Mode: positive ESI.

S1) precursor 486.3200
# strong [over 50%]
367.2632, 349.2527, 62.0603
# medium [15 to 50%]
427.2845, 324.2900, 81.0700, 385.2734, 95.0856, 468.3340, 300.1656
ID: Tentative composition C29H44NO5+. (p = 0.59). RT 6.3 min.

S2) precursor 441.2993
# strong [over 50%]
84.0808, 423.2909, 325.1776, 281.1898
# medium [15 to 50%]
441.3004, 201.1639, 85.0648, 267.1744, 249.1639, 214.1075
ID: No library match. No formula scored well. Low-mass fragments fit 85.0648 C5H9O+, 84.0808 C5H10N+. Commonly read as 84.0808 (lysine or pipecolate immonium), though other structures fit. RT 6.3 min.

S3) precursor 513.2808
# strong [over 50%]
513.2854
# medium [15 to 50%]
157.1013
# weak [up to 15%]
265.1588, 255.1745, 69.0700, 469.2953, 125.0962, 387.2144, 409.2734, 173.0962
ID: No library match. No formula scored well. Low-mass fragments fit 157.1013 C12H13+, 125.0962 C8H13O+, 69.0700 C5H9+. RT 6.3 min.

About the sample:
Sample origin: Alternaria
MS platform: Q Exactive
Preparation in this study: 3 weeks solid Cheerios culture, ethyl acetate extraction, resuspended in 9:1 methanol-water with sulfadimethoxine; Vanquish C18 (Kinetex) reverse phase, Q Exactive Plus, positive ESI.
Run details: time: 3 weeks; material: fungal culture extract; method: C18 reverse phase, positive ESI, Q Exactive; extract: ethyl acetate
Study: Chemical and Genetic Fungal Diversity
